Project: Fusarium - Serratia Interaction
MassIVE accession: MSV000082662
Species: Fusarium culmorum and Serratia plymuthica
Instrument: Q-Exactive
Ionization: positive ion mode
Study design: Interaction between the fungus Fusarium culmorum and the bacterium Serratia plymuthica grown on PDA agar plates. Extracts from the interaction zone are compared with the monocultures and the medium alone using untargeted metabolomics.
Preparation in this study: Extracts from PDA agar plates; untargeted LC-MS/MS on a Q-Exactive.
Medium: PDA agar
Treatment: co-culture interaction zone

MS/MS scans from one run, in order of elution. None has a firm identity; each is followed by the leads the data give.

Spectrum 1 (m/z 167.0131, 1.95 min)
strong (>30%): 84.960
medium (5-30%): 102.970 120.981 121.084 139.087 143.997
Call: Reads as inorganic or metal-containing ion.

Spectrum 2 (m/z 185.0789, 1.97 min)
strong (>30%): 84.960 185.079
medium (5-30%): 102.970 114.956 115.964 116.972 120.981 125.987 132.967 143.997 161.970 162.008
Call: Reads as inorganic or metal-containing ion.

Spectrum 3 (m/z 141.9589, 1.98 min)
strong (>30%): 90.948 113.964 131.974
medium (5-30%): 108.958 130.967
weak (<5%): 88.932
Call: Reads as inorganic or metal-containing ion.

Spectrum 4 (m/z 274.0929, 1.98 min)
strong (>30%): 114.092 [C6H12NO+] 228.088 [C10H14NO5+ loss of CH2O2] 232.929 246.098 [C10H16NO6+ loss of CO] 250.938 274.093 [precursor]
medium (5-30%): 84.960 115.100 142.087 [C7H12NO2+] 158.928 176.939 182.082 [C9H12NO3+ loss of C2H4O4] 196.061 [C9H10NO4+ loss of C2H6O3] 200.092 [C9H14NO4+ loss of C2H2O3] 204.934 214.918 215.053 218.102 [C9H16NO5+ loss of C2O2]
weak (<5%): 172.098 [C8H14NO3+] 186.924
Call: Ion formula probably C11H16NO7+. A better scan would help confirm this.

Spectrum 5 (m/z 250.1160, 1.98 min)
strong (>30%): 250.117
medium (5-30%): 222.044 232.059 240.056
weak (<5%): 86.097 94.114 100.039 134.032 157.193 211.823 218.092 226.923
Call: Small ions: 100.039 C4H6NO2+, 86.097 C5H12N+.

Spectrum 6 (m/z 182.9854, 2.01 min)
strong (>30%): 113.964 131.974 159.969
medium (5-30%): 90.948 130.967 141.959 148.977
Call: Reads as inorganic or metal-containing ion.

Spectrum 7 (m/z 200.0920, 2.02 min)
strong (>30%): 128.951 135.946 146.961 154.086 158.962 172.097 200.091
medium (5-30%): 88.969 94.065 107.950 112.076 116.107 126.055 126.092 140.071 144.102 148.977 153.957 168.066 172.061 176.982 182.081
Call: Composition C9H14NO4+; not identified further. Some main peaks are unassigned, so the spectrum may be mixed.

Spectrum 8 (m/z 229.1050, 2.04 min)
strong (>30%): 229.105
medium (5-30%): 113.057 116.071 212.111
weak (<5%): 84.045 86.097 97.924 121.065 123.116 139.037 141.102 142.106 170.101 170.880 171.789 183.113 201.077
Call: Small ions: 86.097 C5H12N+, 84.045 C4H6NO+.

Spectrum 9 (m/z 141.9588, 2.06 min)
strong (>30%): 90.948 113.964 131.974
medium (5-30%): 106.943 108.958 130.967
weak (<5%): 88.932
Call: Reads as inorganic or metal-containing ion.

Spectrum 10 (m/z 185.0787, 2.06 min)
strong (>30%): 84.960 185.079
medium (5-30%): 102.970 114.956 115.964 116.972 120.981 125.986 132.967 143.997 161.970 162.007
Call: Reads as inorganic or metal-containing ion.

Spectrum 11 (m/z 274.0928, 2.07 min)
strong (>30%): 114.092 [C6H12NO+] 200.092 [C9H14NO4+ loss of C2H2O3] 228.088 [C10H14NO5+ loss of CH2O2] 232.929 246.098 [C10H16NO6+ loss of CO] 250.939 274.093 [precursor]
medium (5-30%): 84.960 112.076 [C6H10NO+] 115.099 142.086 [C7H12NO2+] 158.928 168.066 [C8H10NO3+] 172.097 [C8H14NO3+] 176.938 182.082 [C9H12NO3+ loss of C2H4O4] 196.060 [C9H10NO4+ loss of C2H6O3] 204.933 210.076 [C10H12NO4+ loss of CH2O2 + H2O] 215.053 218.103 [C9H16NO5+ loss of C2O2] 222.944
Call: Ion formula probably C11H16NO7+. A better scan would help confirm this.

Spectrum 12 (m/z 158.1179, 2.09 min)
strong (>30%): 86.060 [C4H8NO+ loss of C4H8O] 87.068 98.097 [C6H12N+ loss of C2H4O2] 140.107 [C8H14NO+ loss of H2O] 158.118 [precursor]
medium (5-30%): 88.076 [C4H10NO+ loss of C4H6O] 96.081 [C6H10N+ loss of C2H6O2] 97.008 106.992 111.968 112.076 [C6H10NO+ loss of C2H6O] 116.071 [C5H10NO2+ loss of C3H6] 122.097 [C8H12N+ loss of 2 H2O] 125.003 129.979
weak (<5%): 84.081 [C5H10N+ loss of C3H6O2] 88.952 98.060 [C5H8NO+ loss of C3H8O] 140.071
Call: Ion C8H16NO2+, likely [M+H]+ of C8H15NO2; structure open.

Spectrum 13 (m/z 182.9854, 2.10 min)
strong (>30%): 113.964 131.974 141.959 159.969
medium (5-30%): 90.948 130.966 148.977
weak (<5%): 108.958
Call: Reads as inorganic or metal-containing ion.

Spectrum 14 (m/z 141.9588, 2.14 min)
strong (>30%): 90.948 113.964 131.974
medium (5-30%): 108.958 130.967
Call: Reads as inorganic or metal-containing ion.

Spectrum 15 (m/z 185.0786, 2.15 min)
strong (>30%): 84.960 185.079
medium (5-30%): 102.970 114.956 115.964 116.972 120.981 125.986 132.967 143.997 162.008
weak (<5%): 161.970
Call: Reads as inorganic or metal-containing ion.

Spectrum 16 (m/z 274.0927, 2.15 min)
strong (>30%): 114.091 [C6H12NO+] 200.091 [C9H14NO4+ loss of C2H2O3] 228.087 [C10H14NO5+ loss of CH2O2] 232.928 246.098 [C10H16NO6+ loss of CO] 250.938 274.092 [precursor]
medium (5-30%): 84.960 142.087 [C7H12NO2+] 158.928 164.070 [C9H10NO2+] 168.066 [C8H10NO3+] 176.938 182.081 [C9H12NO3+ loss of C2H4O4] 196.061 [C9H10NO4+ loss of C2H6O3] 204.933 210.077 [C10H12NO4+ loss of CH2O2 + H2O] 214.918 215.053 218.103 [C9H16NO5+ loss of C2O2]
weak (<5%): 179.091 228.120
Call: Ion formula probably C11H16NO7+. A better scan would help confirm this.

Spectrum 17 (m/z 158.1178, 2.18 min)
strong (>30%): 86.060 [C4H8NO+ loss of C4H8O] 87.068 98.097 [C6H12N+ loss of C2H4O2] 140.107 [C8H14NO+ loss of H2O] 158.118 [precursor]
medium (5-30%): 88.076 [C4H10NO+ loss of C4H6O] 88.952 96.081 [C6H10N+ loss of C2H6O2] 97.008 106.992 111.968 112.076 [C6H10NO+ loss of C2H6O] 122.097 [C8H12N+ loss of 2 H2O] 125.003 129.979
weak (<5%): 98.060 [C5H8NO+ loss of C3H8O] 116.070 [C5H10NO2+ loss of C3H6] 140.070
Call: Ion C8H16NO2+, likely [M+H]+ of C8H15NO2; structure open.

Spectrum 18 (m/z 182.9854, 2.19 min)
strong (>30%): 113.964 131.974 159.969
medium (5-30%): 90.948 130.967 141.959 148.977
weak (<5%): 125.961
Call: Reads as inorganic or metal-containing ion.

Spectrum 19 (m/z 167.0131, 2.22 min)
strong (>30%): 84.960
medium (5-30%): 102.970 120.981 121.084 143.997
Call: Reads as inorganic or metal-containing ion.

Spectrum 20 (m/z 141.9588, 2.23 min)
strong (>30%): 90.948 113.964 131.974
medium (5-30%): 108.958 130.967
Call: Reads as inorganic or metal-containing ion.

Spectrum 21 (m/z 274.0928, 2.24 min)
strong (>30%): 114.091 [C6H12NO+] 228.087 [C10H14NO5+ loss of CH2O2] 232.928 246.097 [C10H16NO6+ loss of CO] 250.939 274.093 [precursor]
medium (5-30%): 84.960 115.099 142.086 [C7H12NO2+] 158.928 168.066 [C8H10NO3+] 176.939 182.081 [C9H12NO3+ loss of C2H4O4] 196.060 [C9H10NO4+ loss of C2H6O3] 200.092 [C9H14NO4+ loss of C2H2O3] 204.934 214.918 215.054 [C9H11O6+ loss of C2H5NO]
weak (<5%): 138.092 [C8H12NO+] 172.097 [C8H14NO3+] 214.071 [C9H12NO5+ loss of C2H4O2] 222.946
Call: Ion formula probably C11H16NO7+. A better scan would help confirm this.

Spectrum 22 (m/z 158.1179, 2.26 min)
strong (>30%): 86.060 [C4H8NO+ loss of C4H8O] 87.068 98.097 [C6H12N+ loss of C2H4O2] 140.107 [C8H14NO+ loss of H2O] 158.118 [precursor]
medium (5-30%): 88.076 [C4H10NO+ loss of C4H6O] 88.953 96.081 [C6H10N+ loss of C2H6O2] 97.008 106.992 111.968 112.076 [C6H10NO+ loss of C2H6O] 122.096 [C8H12N+ loss of 2 H2O] 125.003 129.979
weak (<5%): 98.060 [C5H8NO+ loss of C3H8O] 112.112 [C7H14N+ loss of CH2O2]
Call: Ion C8H16NO2+, likely [M+H]+ of C8H15NO2; structure open.
